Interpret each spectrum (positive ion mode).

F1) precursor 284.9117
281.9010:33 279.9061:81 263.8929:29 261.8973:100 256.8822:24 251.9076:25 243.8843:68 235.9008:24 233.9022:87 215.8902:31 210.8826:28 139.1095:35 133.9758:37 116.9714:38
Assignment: Reads as inorganic or metal-containing ion. Estimated probability 0.65. Elutes at 491 s.

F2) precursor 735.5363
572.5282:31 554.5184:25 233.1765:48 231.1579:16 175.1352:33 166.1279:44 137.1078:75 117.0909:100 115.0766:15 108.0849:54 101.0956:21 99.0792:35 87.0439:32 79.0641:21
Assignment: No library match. No confident formula. Low-mass fragments fit 137.1078 C8H13N2+, 87.0439 C4H7O2+. Elutes at 495 s.

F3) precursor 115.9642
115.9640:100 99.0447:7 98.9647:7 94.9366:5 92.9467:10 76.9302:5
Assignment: Reads as inorganic or metal-containing ion. Estimated probability 0.65. Elutes at 498 s.

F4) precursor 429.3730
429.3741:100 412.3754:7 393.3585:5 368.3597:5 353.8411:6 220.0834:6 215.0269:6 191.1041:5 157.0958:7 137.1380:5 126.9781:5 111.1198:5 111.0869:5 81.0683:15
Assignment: Ion formula probably C29H49O2+. This scan alone may not settle the call. Elutes at 499 s.

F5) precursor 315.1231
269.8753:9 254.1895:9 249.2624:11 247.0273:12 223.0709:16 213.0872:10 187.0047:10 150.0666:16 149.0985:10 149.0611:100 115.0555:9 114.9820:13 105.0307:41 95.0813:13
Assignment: Ion formula probably C18H19O5+. Elutes at 506 s.

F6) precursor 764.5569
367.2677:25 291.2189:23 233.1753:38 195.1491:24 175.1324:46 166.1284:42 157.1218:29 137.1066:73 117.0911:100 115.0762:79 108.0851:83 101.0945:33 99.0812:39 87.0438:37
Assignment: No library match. No confident formula. Low-mass fragments fit 117.0911 C6H13O2+, 115.0762 C6H11O2+, 99.0812 C6H11O+, 87.0438 C4H7O2+. Elutes at 506 s.

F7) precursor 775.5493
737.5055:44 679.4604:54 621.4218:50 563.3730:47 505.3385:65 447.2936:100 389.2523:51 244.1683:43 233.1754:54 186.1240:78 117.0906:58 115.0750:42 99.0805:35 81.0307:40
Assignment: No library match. No confident formula. Low-mass fragments fit 99.0805 C6H11O+. Elutes at 507 s.

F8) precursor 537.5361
537.5378:15[C34H69N2O2+ precursor] 311.2913:8 300.3112:8 299.3069:30[C18H39N2O+] 283.2828:14 282.2797:100[C18H36NO+] 281.2982:21 265.2534:11[C18H33O+] 247.2410:4 237.2247:7 83.0844:5
Assignment: [M+H]+ of C34H68N2O2; a weak lead is N-[2-(hexadecanoylamino)ethyl]hexadecanamide, CCCCCCCCCCCCCCCC(=O)NCCNC(=O)CCCCCCCCCCCCCCC or something close to it. This scan alone may not settle the call. Estimated probability 0.63. Elutes at 509 s.
Candidates for C34H68N2O2 [M+H]+, with the chance of each: N-[2-(hexadecanoylamino)ethyl]hexadecanamide, CCCCCCCCCCCCCCCC(=O)NCCNC(=O)CCCCCCCCCCCCCCC, p=0.63; not listed, p=0.37

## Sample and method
Species: Homo sapiens
Acquired on: maXis
Treatment: antibiotic use: <6 months
Extract: 90% ethanol
Clinical group: rotavirus vaccine non-responder
Cesarean delivery: No
Material: stool
Study: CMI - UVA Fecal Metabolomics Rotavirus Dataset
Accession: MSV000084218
